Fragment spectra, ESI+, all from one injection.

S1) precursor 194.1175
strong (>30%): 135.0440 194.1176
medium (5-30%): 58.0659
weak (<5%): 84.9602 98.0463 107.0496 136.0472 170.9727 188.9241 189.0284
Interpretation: [M]+ of C11H16NO2; best candidate, uncertain: (4-carboxyphenyl)methyl-trimethylazanium, C[N+](C)(C)Cc1ccc(C(=O)O)cc1. Retention 0.0 min.
Peaks: 58.0659 = C3H8N+ (loss of C8H8O2); 107.0496 = C7H7O+ (loss of C4H9NO); 135.0440 = C8H7O2+ (loss of C3H9N); 194.1176 = C11H16NO2+ precursor
Possible structures for C11H16NO2 [M]+ (probability): (4-carboxyphenyl)methyl-trimethylazanium, C[N+](C)(C)Cc1ccc(C(=O)O)cc1, p=57%; (3-carboxyphenyl)methyl-trimethylazanium, C[N+](C)(C)Cc1cccc(C(=O)O)c1, p=6%; something else, p=37%

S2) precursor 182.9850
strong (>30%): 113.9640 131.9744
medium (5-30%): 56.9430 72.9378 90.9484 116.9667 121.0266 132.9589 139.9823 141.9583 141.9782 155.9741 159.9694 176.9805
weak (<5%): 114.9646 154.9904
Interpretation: Likely inorganic or metal-containing ion. Retention 0.0 min.

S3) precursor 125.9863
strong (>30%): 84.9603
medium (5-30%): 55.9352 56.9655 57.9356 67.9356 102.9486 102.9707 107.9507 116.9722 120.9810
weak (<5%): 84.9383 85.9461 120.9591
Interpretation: Likely inorganic or metal-containing ion. Retention 0.1 min.

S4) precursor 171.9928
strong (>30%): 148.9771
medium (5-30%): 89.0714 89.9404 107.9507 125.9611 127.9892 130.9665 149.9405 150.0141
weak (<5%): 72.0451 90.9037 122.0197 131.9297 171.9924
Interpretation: Likely inorganic or metal-containing ion. Retention 0.1 min.

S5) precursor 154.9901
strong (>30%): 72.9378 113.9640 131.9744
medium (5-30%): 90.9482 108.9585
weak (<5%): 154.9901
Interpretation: Likely inorganic or metal-containing ion. Retention 0.1 min.

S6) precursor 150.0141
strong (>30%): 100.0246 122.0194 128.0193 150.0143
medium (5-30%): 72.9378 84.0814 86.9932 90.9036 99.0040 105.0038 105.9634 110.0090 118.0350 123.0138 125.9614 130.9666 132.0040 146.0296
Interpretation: Reads as magnesium adduct ion (MgC4H7O3Na+). Retention 0.2 min.

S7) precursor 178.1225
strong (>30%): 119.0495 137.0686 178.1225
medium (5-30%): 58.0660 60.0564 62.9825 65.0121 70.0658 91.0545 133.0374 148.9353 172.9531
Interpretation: Tentative composition C11H16NO+. Retention 0.2 min.

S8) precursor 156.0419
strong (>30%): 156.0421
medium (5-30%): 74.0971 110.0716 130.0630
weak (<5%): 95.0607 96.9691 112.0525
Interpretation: Not annotated. Retention 0.2 min.

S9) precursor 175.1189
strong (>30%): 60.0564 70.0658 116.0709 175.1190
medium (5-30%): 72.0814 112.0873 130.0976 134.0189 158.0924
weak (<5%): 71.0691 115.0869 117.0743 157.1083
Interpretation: [M+H]+ of C6H14N4O2; best candidate, uncertain: Arginine, NC(N)=NCCCC(N)C(=O)O. Likely class: Carboxylic acids and derivatives. Retention 0.3 min.
Peaks: 70.0658 = C4H8N+ (loss of C2H7N3O2); 72.0814 = C4H10N+ (loss of C2H5N3O2); 112.0873 = C5H10N3+ (loss of CH5NO2); 116.0709 = C5H10NO2+ (loss of CH5N3); 130.0976 = C5H12N3O+ (loss of CH3NO); 157.1083 = C6H13N4O+ (loss of H2O); 158.0924 = C6H12N3O2+ (loss of NH3); 175.1190 = C6H15N4O2+ precursor
Possible structures for C6H14N4O2 [M+H]+ (probability): Arginine, NC(N)=NCCCC(N)C(=O)O, p=70%; something else, p=30%

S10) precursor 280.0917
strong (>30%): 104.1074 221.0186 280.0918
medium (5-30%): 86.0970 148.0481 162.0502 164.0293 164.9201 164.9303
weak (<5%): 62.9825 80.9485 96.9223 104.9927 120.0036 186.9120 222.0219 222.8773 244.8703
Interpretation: [M+Na]+ of C8H20NO6P, probably Glycero-3-phosphocholine, C[N+](C)(C)CCOP(=O)([O-])OCC(O)CO. Likely class: Glycerophospholipids. Retention 0.3 min.
Peaks: 86.0970 = C5H12N+ (loss of C3H8NaO6P); 104.1074 = C5H14NO+ choline; 221.0186 = C5H11NaO6P+ from *CCOP(=O)([O-])OCC(O)CO; 280.0918 = C8H20NNaO6P+ precursor
Possible structures for C8H20NO6P [M+Na]+ (probability): Glycero-3-phosphocholine, C[N+](C)(C)CCOP(=O)([O-])OCC(O)CO, p=86%; beta-glycerylphosphocholine, C[N+](C)(C)CCOP(=O)([O-])OC(CO)CO, p=3%; something else, p=11%

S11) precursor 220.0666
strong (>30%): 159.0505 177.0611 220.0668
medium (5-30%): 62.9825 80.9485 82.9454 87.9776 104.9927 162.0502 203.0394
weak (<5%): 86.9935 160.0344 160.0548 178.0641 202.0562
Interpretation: Neutral losses: NH3 to 203.0394, HNCO to 177.0611. Retention 0.3 min.

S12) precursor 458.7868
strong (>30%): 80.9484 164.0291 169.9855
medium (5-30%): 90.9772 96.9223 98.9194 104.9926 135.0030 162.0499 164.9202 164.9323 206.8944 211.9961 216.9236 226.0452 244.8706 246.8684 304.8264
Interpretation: Likely inorganic or metal-containing ion. Retention 0.3 min.

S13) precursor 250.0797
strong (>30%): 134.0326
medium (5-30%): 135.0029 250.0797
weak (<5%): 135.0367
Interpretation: [M+Na]+ of C9H13N3O4; a weak lead is Deoxycytidine, N=c1ccn(C2CC(O)C(CO)O2)c(O)n1 or something close to it. Retention 0.3 min.
Peaks: 134.0326 = C4H5N3NaO+ (loss of C5H8O3); 250.0797 = C9H13N3NaO4+ precursor
Possible structures for C9H13N3O4 [M+Na]+ (probability): Deoxycytidine, N=c1ccn(C2CC(O)C(CO)O2)c(O)n1, p=49%; something else, p=51%

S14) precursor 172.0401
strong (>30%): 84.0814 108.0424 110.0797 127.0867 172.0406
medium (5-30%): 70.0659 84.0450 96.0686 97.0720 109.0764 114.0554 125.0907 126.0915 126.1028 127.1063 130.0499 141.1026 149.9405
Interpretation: Composition C5H11NNaO2S+; not identified further. This ion alone may not settle the call. Retention 0.3 min.

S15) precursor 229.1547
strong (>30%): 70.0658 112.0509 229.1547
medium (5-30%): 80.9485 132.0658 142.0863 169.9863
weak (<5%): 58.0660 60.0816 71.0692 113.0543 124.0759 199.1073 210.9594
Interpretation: [M]+ of C11H21N2O3; best candidate, uncertain: Tmap, CC(C(=O)N1CCCC1C(=O)[O-])[N+](C)(C)C. Retention 0.3 min.
Peaks: 60.0816 = C3H10N+ (loss of C8H11NO3); 70.0658 = C4H8N+ (loss of C7H13NO3); 132.0658 = C5H10NO3+ (loss of C6H11N); 142.0863 = C7H12NO2+ (loss of C4H9NO); 229.1547 = C11H21N2O3+ precursor
Possible structures for C11H20N2O3 [M]+ (probability): Tmap, CC(C(=O)N1CCCC1C(=O)[O-])[N+](C)(C)C, p=70%; something else, p=30%

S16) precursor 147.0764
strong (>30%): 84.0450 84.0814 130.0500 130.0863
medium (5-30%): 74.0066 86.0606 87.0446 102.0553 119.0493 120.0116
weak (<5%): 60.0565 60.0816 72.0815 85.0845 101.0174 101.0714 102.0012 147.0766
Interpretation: Composition C5H11N2O3+; not identified further. Retention 0.3 min.

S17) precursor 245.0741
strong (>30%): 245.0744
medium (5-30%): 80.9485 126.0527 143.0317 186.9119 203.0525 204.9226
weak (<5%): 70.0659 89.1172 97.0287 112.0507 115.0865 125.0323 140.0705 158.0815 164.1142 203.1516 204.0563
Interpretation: Ion C7H14N2NaO6+, likely [M+Na]+ of C7H14N2O6; structure open. Retention 0.3 min.

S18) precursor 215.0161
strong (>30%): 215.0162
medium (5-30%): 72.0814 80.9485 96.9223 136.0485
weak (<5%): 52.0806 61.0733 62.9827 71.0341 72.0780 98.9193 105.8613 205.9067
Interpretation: Tentative composition C6H8NaO7+. This spectrum alone may not be enough to confirm it. Retention 0.3 min.

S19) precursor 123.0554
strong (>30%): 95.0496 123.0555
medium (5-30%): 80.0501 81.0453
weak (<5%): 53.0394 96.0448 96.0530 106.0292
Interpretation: Composition C6H7N2O+; not identified further. Retention 0.3 min.

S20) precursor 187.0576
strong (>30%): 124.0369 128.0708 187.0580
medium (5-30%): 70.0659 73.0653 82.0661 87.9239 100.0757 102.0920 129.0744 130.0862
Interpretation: Tentative composition C6H12NaO5+. This ion alone may not settle the call. Retention 0.4 min.

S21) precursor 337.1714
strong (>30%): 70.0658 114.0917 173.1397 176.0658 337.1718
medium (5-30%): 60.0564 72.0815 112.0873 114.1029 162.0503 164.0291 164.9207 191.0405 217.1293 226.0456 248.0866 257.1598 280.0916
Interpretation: Ion C12H25N4O7+, likely [M+H]+ of C12H24N4O7; structure open. A better scan would help confirm this. Retention 0.4 min.
Peaks: 70.0658 = C4H8N+; 72.0815 = C4H10N+; 112.0873 = C5H10N3+; 114.0917 = C6H12NO+; 114.1029 = C5H12N3+; 162.0503 = C4H8N3O4+ (loss of C8H17NO3); 173.1397 = C7H17N4O+ (loss of C5H8O6); 191.0405 = C4H7N4O5+ (loss of C8H18O2); 217.1293 = C8H17N4O3+ (loss of C4H8O4); 337.1718 = C12H25N4O7+ precursor
Possible structures for C12H24N4O7 [M+H]+ (probability): N2-Fructopyranosylarginine, N=C(N)NCCCC(NCC1(O)OCC(O)C(O)C1O)C(=O)O, p=9%; NC(N)=NCCCC(NCC(=O)C(O)C(O)C(O)CO)C(=O)O, p=5%; NC(N)=NCCCC(NC1C(O)OC(CO)C(O)C1O)C(=O)O, p=3%; something else, p=83%

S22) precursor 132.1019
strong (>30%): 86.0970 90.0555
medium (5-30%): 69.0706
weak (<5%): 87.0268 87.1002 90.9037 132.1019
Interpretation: [M+H]+ of C6H13NO2; a weak lead is Leucine, CC(C)CC(N)C(=O)O or something close to it. Likely class: Carboxylic acids and derivatives. Retention 0.4 min.
Peaks: 69.0706 = C5H9+ (loss of CH5NO2); 86.0970 = C5H12N+ (loss of CH2O2); 90.0555 = C3H8NO2+ (loss of C3H6); 132.1019 = C6H14NO2+ precursor
Possible structures for C6H13NO2 [M+H]+ (probability): Leucine, CC(C)CC(N)C(=O)O, p=56%; Isoleucine, CCC(C)C(N)C(=O)O, p=6%; something else, p=38%

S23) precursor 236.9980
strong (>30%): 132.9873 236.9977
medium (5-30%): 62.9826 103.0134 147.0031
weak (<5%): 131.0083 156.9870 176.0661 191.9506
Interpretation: Likely inorganic or metal-containing ion. A better scan would help confirm this. Retention 0.4 min.

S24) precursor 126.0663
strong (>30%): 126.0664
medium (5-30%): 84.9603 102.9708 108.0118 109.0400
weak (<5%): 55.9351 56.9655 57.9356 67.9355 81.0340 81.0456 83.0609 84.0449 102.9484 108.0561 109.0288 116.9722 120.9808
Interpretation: Ion C5H8N3O+, likely [M+H]+ of C5H7N3O; structure open. Retention 0.4 min.

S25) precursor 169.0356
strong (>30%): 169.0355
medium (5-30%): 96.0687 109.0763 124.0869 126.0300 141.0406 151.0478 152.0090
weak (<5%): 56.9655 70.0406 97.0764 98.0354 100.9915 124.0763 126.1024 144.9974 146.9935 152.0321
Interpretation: [M+H]+ of C5H4N4O3, probably Uric acid, O=c1[nH]c(=O)c2[nH]c(O)nc2[nH]1. Likely class: Imidazopyrimidines. Retention 0.4 min.
Peaks: 98.0354 = C3H4N3O+ (loss of C2HNO2); 126.0300 = C4H4N3O2+ (loss of HNCO); 141.0406 = C4H5N4O2+ (loss of CO); 169.0355 = C5H5N4O3+ precursor
Possible structures for C5H4N4O3 [M+H]+ (probability): Uric acid, O=c1[nH]c(=O)c2[nH]c(O)nc2[nH]1, p=85%; 2,4-dihydro-1H-pyrazolo[4,3-d]pyrimidine-3,5,7-trione, O=c1[nH]c(=O)c2[nH][nH]c(=O)c2[nH]1, p=4%; something else, p=11%

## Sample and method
Organism or sample type: Rattus norvegicus
Mass spectrometer: Q Exactive
Study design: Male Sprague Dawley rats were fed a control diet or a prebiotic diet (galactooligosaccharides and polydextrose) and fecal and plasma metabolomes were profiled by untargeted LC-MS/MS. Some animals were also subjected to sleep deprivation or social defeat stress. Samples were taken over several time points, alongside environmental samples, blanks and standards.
Treatment: control diet
Extract: methanol-water methanol-water (4:1)
Method: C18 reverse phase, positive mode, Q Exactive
Latitude and longitude as deposited: 42.06 N, 87.67 W
Sleep: sleep deprivation
Strain: Sprague Dawley
Material: blood plasma
Time: time point 4
Study: ONR Primary - Stool and Plasma
MassIVE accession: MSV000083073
